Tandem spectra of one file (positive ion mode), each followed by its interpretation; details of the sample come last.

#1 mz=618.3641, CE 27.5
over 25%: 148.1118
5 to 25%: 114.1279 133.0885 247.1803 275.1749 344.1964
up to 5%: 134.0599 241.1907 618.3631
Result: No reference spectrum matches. No confident formula. Low-mass fragments fit 148.1118 C10H14N+, 114.1279 C7H16N+.

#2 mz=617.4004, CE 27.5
over 25%: 617.4014 [C34H58NaO8+ (precursor)]
5 to 25%: 283.1513 [C13H24NaO5+]
up to 5%: 55.0550 [C4H7+] 67.0548 [C5H7+] 69.0706 [C5H9+] 79.0548 [C6H7+] 81.0704 [C6H9+] 83.0860 [C6H11+] 91.0547 [C7H7+] 93.0704 [C7H9+] 95.0860 [C7H11+] 105.0701 [C8H9+] 107.0860 [C8H11+] 109.0653 [C7H9O+] 109.1013 [C8H13+] 119.0860 [C9H11+] 121.1013 [C9H13+] 131.0856 [C10H11+] 133.1011 [C10H13+] 145.1012 [C11H13+] 147.0441 [C9H7O2+] 157.1005 [C12H13+] 165.0909 [C10H13O2+] 205.0853 [C12H13O3+] 221.1525 [C12H22NaO2+] 223.0958 [C12H15O4+] 259.1330 [C16H19O3+] 339.1763
Result: Ion C34H58NaO8+, likely [M+Na]+ of C34H58O8; structure open. Estimated probability 0.76.

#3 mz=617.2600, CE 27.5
over 25%: 86.0969 [C5H12N+] 120.0808 [C8H10N+] 124.0393 [C6H6NO2+] 494.2281 [C27H32N3O6+ loss of C6H5NO2] 617.2592 [C33H37N4O8+ (precursor)]
5 to 25%: 69.0706 [C5H9+] 103.0546 [C8H7+] 130.0652 [C9H8N+] 131.0490 [C9H7O+] 145.0647 [C10H9O+] 160.0755 [C10H10NO+] 162.0911 [C10H12NO+] 178.0861 [C10H12NO2+] 188.0703 [C11H10NO2+] 188.1431 [C13H18N+] 273.1593 [C16H21N2O2+] 291.1702 [C16H23N2O3+] 302.1378 319.1648 [C17H23N2O4+] 466.2331 [C26H32N3O5+ loss of C7H5NO3]
up to 5%: 91.0546 [C7H7+] 105.0702 [C8H9+] 132.0806 [C9H10N+] 149.0597 [C9H9O2+] 191.0699 [C11H11O3+] 205.0967 [C11H13N2O2+] 259.1438 [C15H19N2O2+] 347.1603 [C18H23N2O5+]
Result: Tentative composition C33H37N4O8+. Estimated probability 0.59.

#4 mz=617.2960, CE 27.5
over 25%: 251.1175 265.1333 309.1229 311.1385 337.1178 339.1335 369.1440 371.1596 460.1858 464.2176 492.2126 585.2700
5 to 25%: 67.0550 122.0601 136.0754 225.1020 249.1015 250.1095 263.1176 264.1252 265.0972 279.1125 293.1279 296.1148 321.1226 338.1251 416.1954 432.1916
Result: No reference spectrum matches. No confident formula. Neutral losses: CH4O to 585.2700. Low-mass fragments fit 136.0754 C8H10NO+, 122.0601 C7H8NO+.

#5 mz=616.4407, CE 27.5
over 25%: 85.0289 [C4H5O2+] 114.0915 [C6H12NO+] 160.0966 [C7H14NO3+] 616.4410 [C33H62NO9+ (precursor)]
5 to 25%: 69.0342 [C4H5O+] 69.0706 [C5H9+] 81.0704 [C6H9+] 83.0860 [C6H11+] 95.0859 [C7H11+] 97.0287 [C5H5O2+] 127.0390 [C6H7O3+] 158.0810 [C7H12NO3+] 454.3884 [C27H52NO4+ loss of C6H10O5]
up to 5%: 55.0550 57.0342 57.0706 61.0292 67.0549 81.0341 [C5H5O+] 96.0812 97.1015 [C7H13+] 99.0444 109.0286 [C6H5O2+] 109.1013 111.1171 123.1169 145.0492
Result: Tentative composition C33H62NO9+. Estimated probability 0.53.

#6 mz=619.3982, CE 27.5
over 25%: 119.0492 [C8H7O+] 147.0438 [C9H7O2+]
5 to 25%: 91.0546 [C7H7+] 107.0858 [C8H11+] 165.0545 [C9H9O3+] 203.1792 [C15H23+] 205.1586 [C14H21O+] 409.3459 [C29H45O+]
up to 5%: 81.0704 93.0703 95.0859 [C7H11+] 105.0702 109.1013 119.0854 121.1012 [C9H13+] 123.0443 133.1010 135.1167 147.1165 149.1322 175.1478 177.1637 [C13H21+] 187.1481 189.1635 249.1849
Result: [M+H]+ of C39H54O6; a weak lead is 3-O-cis-Coumaroylmaslinic acid, CC1(C)CCC2(C(=O)O)CCC3(C)C(=CCC4C5(C)CC(O)C(OC(=O)C=Cc6ccc(O)cc6)C(C)(C)C5CCC43C)C2C1 or something close to it. Likely class: Prenol lipids. Estimated probability 0.52.
Ranked candidates for C39H54O6 [M+H]+: 0.19 3-O-cis-Coumaroylmaslinic acid, CC1(C)CCC2(C(=O)O)CCC3(C)C(=CCC4C5(C)CC(O)C(OC(=O)C=Cc6ccc(O)cc6)C(C)(C)C5CCC43C)C2C1 | 0.08 CC1CCC2(C(=O)O)CCC3(C)C(=CCC4C5(C)CC(O)C(OC(=O)C=Cc6ccc(O)cc6)C(C)(C)C5CCC43C)C2C1C | 0.73 something else

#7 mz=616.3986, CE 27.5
over 25%: 172.0755 [C11H10NO+] 218.0809 [C12H12NO3+] 616.3985 [C39H54NO5+ (precursor)]
5 to 25%: 91.0546 [C7H7+] 93.0703 [C7H9+] 95.0859 [C7H11+] 105.0702 [C8H9+] 107.0857 [C8H11+] 115.0544 [C9H7+] 117.0700 [C9H9+] 119.0857 [C9H11+] 121.1013 [C9H13+] 144.0806 [C10H10N+] 145.0646 [C10H9O+] 570.3934 [C38H52NO3+ loss of CH2O2]
up to 5%: 79.0548 [C6H7+] 81.0704 [C6H9+] 103.0545 [C8H7+] 109.1014 [C8H13+] 123.1169 [C9H15+] 131.0853 [C10H11+] 133.1010 [C10H13+] 145.1010 [C11H13+] 148.1118 [C10H14N+] 175.1478 [C13H19+] 187.1478 [C14H19+] 190.0860 [C11H12NO2+] 355.2633 [C24H35O2+]
Result: Tentative composition C39H54NO5+. Estimated probability 0.57.

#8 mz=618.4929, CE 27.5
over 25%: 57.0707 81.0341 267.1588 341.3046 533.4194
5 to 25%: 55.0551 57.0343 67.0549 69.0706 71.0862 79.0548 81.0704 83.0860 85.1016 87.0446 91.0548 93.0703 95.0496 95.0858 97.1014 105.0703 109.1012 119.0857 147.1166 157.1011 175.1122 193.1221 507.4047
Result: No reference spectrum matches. Formula candidates: C34H68NO8+ (score 0.74, explains 78%). Under C34H68NO8+: fragment formulas: 533.4194 C33H57O5+, 507.4047 C31H55O5+, 341.3046 C21H41O3+, 267.1588 C15H23O4+, 193.1221 C12H17O2+, 175.1122 C12H15O+, 157.1011 C12H13+, 147.1166 C11H15+, 119.0857 C9H11+, 109.1012 C8H13+, 105.0703 C8H9+, 97.1014 C7H13+, 95.0858 C7H11+, 95.0496 C6H7O+, 93.0703 C7H9+, 91.0548 C7H7+, 87.0446 C4H7O2+, 85.1016 C6H13+, 83.0860 C6H11+, 81.0704 C6H9+, 81.0341 C5H5O+, 79.0548 C6H7+, 71.0862 C5H11+, 69.0706 C5H9+, 67.0549 C5H7+, 57.0707 C4H9+, 57.0343 C3H5O+, 55.0551 C4H7+.

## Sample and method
Species named by the depositors: Ziziphus jujuba
Acquired on: Q Exactive
Project: Reference metabolome of Ziziphus jujuba, several tissues, redundant spectra removed
